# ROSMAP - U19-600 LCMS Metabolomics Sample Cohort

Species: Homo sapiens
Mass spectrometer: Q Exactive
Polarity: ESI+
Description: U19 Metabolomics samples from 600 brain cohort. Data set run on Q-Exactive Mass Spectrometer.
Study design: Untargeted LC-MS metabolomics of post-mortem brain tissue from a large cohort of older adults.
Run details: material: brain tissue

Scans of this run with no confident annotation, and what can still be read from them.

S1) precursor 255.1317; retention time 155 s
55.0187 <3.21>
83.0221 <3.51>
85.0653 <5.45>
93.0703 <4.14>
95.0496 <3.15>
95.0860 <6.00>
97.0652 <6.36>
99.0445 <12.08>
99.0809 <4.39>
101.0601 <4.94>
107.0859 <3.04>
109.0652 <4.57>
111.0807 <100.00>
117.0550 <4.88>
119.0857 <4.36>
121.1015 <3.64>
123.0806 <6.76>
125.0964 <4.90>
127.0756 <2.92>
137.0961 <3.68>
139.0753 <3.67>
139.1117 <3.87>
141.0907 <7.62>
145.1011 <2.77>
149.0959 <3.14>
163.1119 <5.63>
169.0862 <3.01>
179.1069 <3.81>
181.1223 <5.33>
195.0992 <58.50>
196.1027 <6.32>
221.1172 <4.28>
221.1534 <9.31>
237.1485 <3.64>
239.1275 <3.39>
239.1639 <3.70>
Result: By mass alone: 111.0807 C7H11O+, 99.0445 C5H7O2+, 97.0652 C6H9O+, 95.0860 C7H11+, 85.0653 C5H9O+.

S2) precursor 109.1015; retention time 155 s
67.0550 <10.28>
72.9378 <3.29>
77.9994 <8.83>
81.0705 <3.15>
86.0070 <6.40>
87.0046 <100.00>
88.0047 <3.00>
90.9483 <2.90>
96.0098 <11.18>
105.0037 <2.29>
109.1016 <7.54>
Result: Ion formula C8H13+; adduct and structure open. A better scan would help confirm this. Much of the strong signal is not assigned to this ion.

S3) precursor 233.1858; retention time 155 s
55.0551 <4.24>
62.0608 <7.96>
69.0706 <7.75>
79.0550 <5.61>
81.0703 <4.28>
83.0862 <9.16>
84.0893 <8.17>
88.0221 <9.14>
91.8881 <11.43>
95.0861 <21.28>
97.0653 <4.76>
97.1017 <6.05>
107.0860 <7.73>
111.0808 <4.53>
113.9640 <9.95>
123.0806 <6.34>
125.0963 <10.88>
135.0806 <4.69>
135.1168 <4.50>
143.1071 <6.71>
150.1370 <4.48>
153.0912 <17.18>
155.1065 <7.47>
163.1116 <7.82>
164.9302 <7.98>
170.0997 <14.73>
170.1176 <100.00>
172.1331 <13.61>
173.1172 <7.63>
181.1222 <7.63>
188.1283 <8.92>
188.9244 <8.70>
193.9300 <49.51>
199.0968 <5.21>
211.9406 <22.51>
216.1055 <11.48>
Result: Ion formula probably C11H25N2O3+. Confidence 0.59.
Peaks: 188.1283 C9H18NO3+; 173.1172 C9H17O3+; 172.1331 C9H18NO2+; 170.1176 C9H16NO2+; 155.1065 C9H15O2+; 143.1071 C8H15O2+; 135.1168 C10H15+; 125.0963 C8H13O+; 123.0806 C8H11O+; 111.0808 C7H11O+; 107.0860 C8H11+; 97.1017 C7H13+; 97.0653 C6H9O+; 95.0861 C7H11+; 83.0862 C6H11+; 81.0703 C6H9+; 79.0550 C6H7+; 69.0706 C5H9+; 62.0608 C2H8NO+; 55.0551 C4H7+
Candidates for C11H21NO3 [M+NH4]+, with the chance of each: CN(C)C(=O)CCCCCCCC(=O)O (in silico) (0.08); ethyl 9-amino-9-oxononanoate, CCOC(=O)CCCCCCCC(N)=O (0.07); none of these (0.85)

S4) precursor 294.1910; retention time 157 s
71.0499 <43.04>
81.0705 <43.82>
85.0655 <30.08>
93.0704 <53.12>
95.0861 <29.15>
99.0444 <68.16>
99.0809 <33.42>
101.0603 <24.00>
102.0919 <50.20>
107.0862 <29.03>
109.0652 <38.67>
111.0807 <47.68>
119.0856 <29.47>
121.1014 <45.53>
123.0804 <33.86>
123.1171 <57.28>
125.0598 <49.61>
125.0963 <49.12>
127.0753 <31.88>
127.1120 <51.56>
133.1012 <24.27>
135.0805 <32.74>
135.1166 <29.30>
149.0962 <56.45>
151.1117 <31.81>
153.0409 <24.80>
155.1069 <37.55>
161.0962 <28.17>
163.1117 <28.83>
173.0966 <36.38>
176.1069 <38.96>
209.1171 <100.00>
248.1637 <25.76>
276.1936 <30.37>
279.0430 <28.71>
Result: Ion formula probably C13H28NO6+. A better scan would help confirm this. Confidence 0.81.
Peaks: 209.1171 C12H17O3+; 176.1069 C11H14NO+; 163.1117 C11H15O+; 161.0962 C11H13O+; 155.1069 C9H15O2+; 151.1117 C10H15O+; 149.0962 C10H13O+; 135.1166 C10H15+; 135.0805 C9H11O+; 133.1012 C10H13+; 127.1120 C8H15O+; 127.0753 C7H11O2+; 125.0963 C8H13O+; 125.0598 C7H9O2+; 123.1171 C9H15+; 123.0804 C8H11O+; 121.1014 C9H13+; 119.0856 C9H11+; 111.0807 C7H11O+; 109.0652 C7H9O+; 107.0862 C8H11+; 101.0603 C5H9O2+; 99.0809 C6H11O+; 99.0444 C5H7O2+; 95.0861 C7H11+; 93.0704 C7H9+; 85.0655 C5H9O+; 81.0705 C6H9+; 71.0499 C4H7O+

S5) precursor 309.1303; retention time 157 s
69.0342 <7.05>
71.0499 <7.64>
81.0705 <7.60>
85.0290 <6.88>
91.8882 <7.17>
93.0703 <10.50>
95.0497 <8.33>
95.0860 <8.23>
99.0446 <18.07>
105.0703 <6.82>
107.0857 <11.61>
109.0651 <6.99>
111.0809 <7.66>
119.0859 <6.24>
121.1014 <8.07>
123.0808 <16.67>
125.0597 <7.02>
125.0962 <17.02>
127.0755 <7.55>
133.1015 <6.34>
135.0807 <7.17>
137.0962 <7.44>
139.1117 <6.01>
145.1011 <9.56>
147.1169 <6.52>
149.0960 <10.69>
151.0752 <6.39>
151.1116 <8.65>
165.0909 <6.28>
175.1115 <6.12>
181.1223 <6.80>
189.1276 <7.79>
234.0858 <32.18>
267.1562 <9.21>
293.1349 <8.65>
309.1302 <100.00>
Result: Ion C14H22NaO6+, likely [M+Na]+ of C14H22O6; structure open. A better scan would help confirm this. Confidence 0.90.
Peaks: 309.1302 C14H22NaO6+ precursor; 189.1276 C13H17O+; 181.1223 C11H17O2+; 175.1115 C12H15O+; 165.0909 C10H13O2+; 151.1116 C10H15O+; 151.0752 C9H11O2+; 149.0960 C10H13O+; 147.1169 C11H15+; 145.1011 C11H13+; 139.1117 C9H15O+; 137.0962 C9H13O+; 135.0807 C9H11O+; 133.1015 C10H13+; 127.0755 C7H11O2+; 125.0962 C8H13O+; 125.0597 C7H9O2+; 123.0808 C8H11O+; 121.1014 C9H13+; 119.0859 C9H11+; 111.0809 C7H11O+; 109.0651 C7H9O+; 107.0857 C8H11+; 105.0703 C8H9+; 99.0446 C5H7O2+; 95.0860 C7H11+; 95.0497 C6H7O+; 93.0703 C7H9+; 85.0290 C4H5O2+; 81.0705 C6H9+; 71.0499 C4H7O+; 69.0342 C4H5O+
Candidates for C14H22O6 [M+Na]+, with the chance of each: COc1cc(CCCO)cc(OC)c1OC(CO)CO (0.27); none of these (0.73)

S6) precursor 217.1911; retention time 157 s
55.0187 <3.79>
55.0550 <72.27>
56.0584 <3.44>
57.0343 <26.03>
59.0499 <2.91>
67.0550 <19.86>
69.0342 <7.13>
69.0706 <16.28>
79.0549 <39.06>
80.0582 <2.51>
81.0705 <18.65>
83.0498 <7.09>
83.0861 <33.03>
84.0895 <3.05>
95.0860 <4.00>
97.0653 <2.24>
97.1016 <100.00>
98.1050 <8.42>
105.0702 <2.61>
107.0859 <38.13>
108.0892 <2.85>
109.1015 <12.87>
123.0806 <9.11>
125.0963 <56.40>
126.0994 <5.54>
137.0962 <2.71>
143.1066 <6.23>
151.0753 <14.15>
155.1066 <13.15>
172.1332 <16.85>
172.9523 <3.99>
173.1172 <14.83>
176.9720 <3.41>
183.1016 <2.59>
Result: Ion formula probably C11H25N2O2+. This ion alone may not settle the call. Confidence 0.80.
Peaks: 172.1332 C9H18NO2+; 143.1066 C8H15O2+; 125.0963 C8H13O+; 109.1015 C8H13+; 107.0859 C8H11+; 97.1016 C7H13+; 83.0861 C6H11+; 83.0498 C5H7O+; 81.0705 C6H9+; 79.0549 C6H7+; 69.0706 C5H9+; 69.0342 C4H5O+; 67.0550 C5H7+; 57.0343 C3H5O+; 55.0550 C4H7+

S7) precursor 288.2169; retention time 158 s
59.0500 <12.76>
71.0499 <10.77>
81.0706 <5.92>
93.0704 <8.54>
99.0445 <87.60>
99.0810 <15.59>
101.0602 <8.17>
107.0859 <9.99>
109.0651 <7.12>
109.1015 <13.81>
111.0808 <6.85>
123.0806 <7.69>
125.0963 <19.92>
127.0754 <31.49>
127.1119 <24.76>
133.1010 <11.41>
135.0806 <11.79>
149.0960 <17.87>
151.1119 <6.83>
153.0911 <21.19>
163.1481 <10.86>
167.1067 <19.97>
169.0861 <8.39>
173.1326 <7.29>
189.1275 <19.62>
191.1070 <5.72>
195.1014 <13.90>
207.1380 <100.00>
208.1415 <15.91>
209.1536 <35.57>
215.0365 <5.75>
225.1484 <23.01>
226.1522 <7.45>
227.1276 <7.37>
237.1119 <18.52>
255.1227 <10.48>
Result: Ion C15H30NO4+, likely [M+NH4]+ of C15H26O4; structure open. Confidence 0.81.
Peaks: 225.1484 C13H21O3+; 209.1536 C13H21O2+; 207.1380 C13H19O2+; 189.1275 C13H17O+; 173.1326 C13H17+; 163.1481 C12H19+; 153.0911 C9H13O2+; 151.1119 C10H15O+; 149.0960 C10H13O+; 135.0806 C9H11O+; 133.1010 C10H13+; 127.1119 C8H15O+; 127.0754 C7H11O2+; 125.0963 C8H13O+; 123.0806 C8H11O+; 111.0808 C7H11O+; 109.1015 C8H13+; 109.0651 C7H9O+; 107.0859 C8H11+; 101.0602 C5H9O2+; 99.0810 C6H11O+; 99.0445 C5H7O2+; 93.0704 C7H9+; 81.0706 C6H9+; 71.0499 C4H7O+; 59.0500 C3H7O+

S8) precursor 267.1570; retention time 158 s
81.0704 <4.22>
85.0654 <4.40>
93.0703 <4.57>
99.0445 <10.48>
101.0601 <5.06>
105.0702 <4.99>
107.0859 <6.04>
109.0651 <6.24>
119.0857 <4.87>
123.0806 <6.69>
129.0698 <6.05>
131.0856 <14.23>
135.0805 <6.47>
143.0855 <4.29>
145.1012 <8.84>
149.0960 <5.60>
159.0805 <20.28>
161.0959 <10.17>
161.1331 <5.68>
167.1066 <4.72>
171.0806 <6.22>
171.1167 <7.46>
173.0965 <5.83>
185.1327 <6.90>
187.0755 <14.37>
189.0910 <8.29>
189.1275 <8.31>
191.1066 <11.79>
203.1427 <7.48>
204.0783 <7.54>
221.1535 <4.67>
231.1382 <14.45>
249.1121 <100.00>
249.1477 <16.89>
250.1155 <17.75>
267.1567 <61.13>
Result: Ion formula probably C13H24NaO4+. A better scan would help confirm this.

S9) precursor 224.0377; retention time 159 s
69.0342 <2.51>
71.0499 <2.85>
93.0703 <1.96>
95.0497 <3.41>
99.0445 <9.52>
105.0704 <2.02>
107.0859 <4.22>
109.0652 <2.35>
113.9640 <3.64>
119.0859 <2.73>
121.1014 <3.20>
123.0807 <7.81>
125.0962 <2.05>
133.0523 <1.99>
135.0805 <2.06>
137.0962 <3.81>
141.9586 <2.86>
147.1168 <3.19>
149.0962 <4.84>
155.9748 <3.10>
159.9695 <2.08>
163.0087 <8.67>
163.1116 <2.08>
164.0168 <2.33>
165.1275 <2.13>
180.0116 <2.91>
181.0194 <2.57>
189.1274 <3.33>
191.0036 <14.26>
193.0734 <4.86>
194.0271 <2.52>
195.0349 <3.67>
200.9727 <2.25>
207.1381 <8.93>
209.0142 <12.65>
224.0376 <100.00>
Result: Ion C10H10NO3S+, likely [M+H]+ of C10H9NO3S; structure open. A better scan would help confirm this. Confidence 0.80.
Peaks: 224.0376 C10H10NO3S+ precursor; 209.0142 C9H7NO3S+•; 195.0349 C9H9NO2S+•; 194.0271 C9H8NO2S+; 191.0036 C9H5NO2S+•; 181.0194 C8H7NO2S+•; 180.0116 C8H6NO2S+; 164.0168 C8H6NOS+; 163.0087 C8H5NOS+•; 133.0523 C8H7NO+•; 113.9640 C3NO2S+; 109.0652 C7H9O+; 105.0704 C8H9+; 99.0445 C5H7O2+; 95.0497 C6H7O+; 93.0703 C7H9+; 71.0499 C4H7O+; 69.0342 C4H5O+

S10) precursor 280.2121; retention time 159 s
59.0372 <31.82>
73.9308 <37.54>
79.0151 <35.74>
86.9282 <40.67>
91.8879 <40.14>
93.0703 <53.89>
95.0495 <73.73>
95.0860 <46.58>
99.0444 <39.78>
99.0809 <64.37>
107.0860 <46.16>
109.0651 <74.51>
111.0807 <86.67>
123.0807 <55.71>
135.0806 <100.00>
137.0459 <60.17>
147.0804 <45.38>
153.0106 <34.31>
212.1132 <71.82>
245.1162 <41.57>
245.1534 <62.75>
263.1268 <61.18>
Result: Ion formula probably C13H30NO5+. This ion alone may not settle the call. Confidence 0.82.
Peaks: 147.0804 C10H11O+; 135.0806 C9H11O+; 123.0807 C8H11O+; 111.0807 C7H11O+; 109.0651 C7H9O+; 107.0860 C8H11+; 99.0809 C6H11O+; 99.0444 C5H7O2+; 95.0860 C7H11+; 95.0495 C6H7O+; 93.0703 C7H9+

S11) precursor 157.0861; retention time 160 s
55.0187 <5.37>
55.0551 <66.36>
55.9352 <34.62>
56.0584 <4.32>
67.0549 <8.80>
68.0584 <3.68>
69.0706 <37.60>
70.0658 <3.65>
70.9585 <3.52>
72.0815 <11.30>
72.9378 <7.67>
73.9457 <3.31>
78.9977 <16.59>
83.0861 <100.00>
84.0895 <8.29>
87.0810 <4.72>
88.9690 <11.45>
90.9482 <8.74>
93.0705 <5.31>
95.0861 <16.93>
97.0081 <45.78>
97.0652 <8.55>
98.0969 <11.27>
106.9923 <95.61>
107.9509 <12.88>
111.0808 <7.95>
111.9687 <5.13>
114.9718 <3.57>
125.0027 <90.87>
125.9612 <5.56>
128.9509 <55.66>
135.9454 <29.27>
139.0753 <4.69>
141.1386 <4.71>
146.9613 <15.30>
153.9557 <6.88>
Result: Ion C8H13O3+, likely [M+H]+ of C8H12O3; structure open. Much of the strong signal is not assigned to this ion.

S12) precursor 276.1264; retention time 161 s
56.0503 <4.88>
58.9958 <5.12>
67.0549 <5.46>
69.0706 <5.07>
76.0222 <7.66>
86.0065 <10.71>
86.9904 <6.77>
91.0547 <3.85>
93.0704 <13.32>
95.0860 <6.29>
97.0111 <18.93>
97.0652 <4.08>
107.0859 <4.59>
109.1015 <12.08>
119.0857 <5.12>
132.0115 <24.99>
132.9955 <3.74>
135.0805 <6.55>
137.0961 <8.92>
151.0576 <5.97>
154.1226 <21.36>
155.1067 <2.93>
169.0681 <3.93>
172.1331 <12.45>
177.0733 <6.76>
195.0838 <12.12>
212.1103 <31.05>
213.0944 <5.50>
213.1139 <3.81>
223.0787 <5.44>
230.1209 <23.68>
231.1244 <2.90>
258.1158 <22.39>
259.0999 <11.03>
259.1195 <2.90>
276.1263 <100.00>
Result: Tentatively 2-(7-carboxyheptyl)-1,3-thiazolidine-4-carboxylic acid, O=C(O)CCCCCCCC1NC(C(=O)O)CS1 (C12H21NO4S, [M+H]+). Likely class: Carboxylic acids and derivatives. Confidence 0.68.
Peaks: 276.1263 C12H22NO4S+ precursor; 259.0999 C12H19O4S+; 258.1158 C12H20NO3S+; 230.1209 C11H20NO2S+; 223.0787 C12H15O2S+; 213.0944 C11H17O2S+; 212.1103 C11H18NOS+; 195.0838 C11H15OS+; 177.0733 C11H13S+; 172.1331 C9H18NO2+; 169.0681 C9H13OS+; 155.1067 C9H15O2+; 154.1226 C9H16NO+; 151.0576 C9H11S+; 137.0961 C9H13O+; 135.0805 C9H11O+; 132.9955 C4H5O3S+; 132.0115 C4H6NO2S+; 119.0857 C9H11+; 109.1015 C8H13+; 107.0859 C8H11+; 97.0652 C6H9O+; 97.0111 C5H5S+; 95.0860 C7H11+; 93.0704 C7H9+; 91.0547 C7H7+; 86.9904 C3H3OS+; 86.0065 C3H4NS+; 76.0222 C2H6NS+; 69.0706 C5H9+; 67.0549 C5H7+; 58.9958 C2H3S+; 56.0503 C3H6N+
Candidates for C12H21NO4S [M+H]+, with the chance of each: 2-(7-carboxyheptyl)-1,3-thiazolidine-4-carboxylic acid, O=C(O)CCCCCCCC1NC(C(=O)O)CS1 (0.68); none of these (0.32)

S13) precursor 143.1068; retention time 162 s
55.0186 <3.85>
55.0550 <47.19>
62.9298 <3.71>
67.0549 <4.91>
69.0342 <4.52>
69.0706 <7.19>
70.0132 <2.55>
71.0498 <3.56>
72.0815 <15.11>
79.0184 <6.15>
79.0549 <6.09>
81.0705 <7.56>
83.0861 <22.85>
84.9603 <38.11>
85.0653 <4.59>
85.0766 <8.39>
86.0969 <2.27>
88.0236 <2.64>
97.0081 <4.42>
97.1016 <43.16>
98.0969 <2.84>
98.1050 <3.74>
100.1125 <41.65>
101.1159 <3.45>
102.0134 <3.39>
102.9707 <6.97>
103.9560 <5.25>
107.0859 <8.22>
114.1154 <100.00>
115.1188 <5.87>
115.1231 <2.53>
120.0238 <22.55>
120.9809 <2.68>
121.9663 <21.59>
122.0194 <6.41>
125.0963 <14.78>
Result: Ion C8H15O2+, likely [M+H]+ of C8H14O2; structure open. Much of the strong signal is not assigned to this ion.

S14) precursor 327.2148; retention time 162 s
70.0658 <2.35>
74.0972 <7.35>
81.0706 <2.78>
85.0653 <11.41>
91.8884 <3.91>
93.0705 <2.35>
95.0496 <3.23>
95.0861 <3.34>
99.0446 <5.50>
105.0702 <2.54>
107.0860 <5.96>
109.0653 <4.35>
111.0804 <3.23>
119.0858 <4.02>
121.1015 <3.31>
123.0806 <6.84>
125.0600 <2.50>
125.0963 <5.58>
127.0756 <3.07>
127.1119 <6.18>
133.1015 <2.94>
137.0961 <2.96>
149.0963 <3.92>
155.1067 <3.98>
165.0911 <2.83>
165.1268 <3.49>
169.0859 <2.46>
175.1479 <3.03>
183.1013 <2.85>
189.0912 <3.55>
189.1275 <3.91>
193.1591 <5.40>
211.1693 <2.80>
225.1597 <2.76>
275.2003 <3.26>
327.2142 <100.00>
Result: By mass alone: 155.1067 C9H15O2+, 137.0961 C9H13O+, 133.1015 C10H13+, 127.1119 C8H15O+, 127.0756 C7H11O2+, 125.0963 C8H13O+, 125.0600 C7H9O2+, 123.0806 C8H11O+, 121.1015 C9H13+, 119.0858 C9H11+, 111.0804 C7H11O+, 109.0653 C7H9O+, 107.0860 C8H11+, 105.0702 C8H9+, 99.0446 C5H7O2+, 95.0861 C7H11+, 95.0496 C6H7O+, 93.0705 C7H9+, 85.0653 C5H9O+.

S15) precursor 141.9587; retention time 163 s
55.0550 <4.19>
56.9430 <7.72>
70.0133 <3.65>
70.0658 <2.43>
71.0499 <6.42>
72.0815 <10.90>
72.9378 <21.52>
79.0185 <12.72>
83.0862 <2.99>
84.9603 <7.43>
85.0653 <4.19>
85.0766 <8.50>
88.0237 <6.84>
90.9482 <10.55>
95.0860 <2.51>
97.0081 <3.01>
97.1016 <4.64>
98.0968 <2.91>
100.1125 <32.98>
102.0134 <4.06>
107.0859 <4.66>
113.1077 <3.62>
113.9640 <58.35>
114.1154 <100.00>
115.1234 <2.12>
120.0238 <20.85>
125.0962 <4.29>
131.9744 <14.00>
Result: Reads as iron adduct ion (FeC3H4NO2+). A better scan would help confirm this. Confidence 0.95.

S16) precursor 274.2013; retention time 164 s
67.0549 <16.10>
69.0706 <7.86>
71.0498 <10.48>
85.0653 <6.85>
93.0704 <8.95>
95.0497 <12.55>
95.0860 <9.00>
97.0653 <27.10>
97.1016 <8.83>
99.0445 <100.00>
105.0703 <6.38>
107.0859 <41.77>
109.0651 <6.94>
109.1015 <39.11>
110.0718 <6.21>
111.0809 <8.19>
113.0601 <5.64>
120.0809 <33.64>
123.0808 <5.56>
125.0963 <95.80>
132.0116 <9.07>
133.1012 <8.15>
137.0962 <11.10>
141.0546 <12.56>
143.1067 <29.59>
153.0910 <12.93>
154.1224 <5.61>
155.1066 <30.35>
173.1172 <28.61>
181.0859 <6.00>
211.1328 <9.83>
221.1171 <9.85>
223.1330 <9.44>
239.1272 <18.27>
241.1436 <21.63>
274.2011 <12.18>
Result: Ion formula probably C14H28NO4+. Confidence 0.89.
Peaks: 274.2011 C14H28NO4+ precursor; 211.1328 C12H19O3+; 173.1172 C9H17O3+; 155.1066 C9H15O2+; 154.1224 C9H16NO+; 143.1067 C8H15O2+; 141.0546 C7H9O3+; 137.0962 C9H13O+; 133.1012 C10H13+; 125.0963 C8H13O+; 123.0808 C8H11O+; 113.0601 C6H9O2+; 111.0809 C7H11O+; 109.1015 C8H13+; 109.0651 C7H9O+; 107.0859 C8H11+; 105.0703 C8H9+; 99.0445 C5H7O2+; 97.1016 C7H13+; 97.0653 C6H9O+; 95.0860 C7H11+; 95.0497 C6H7O+; 93.0704 C7H9+; 85.0653 C5H9O+; 71.0498 C4H7O+; 69.0706 C5H9+; 67.0549 C5H7+
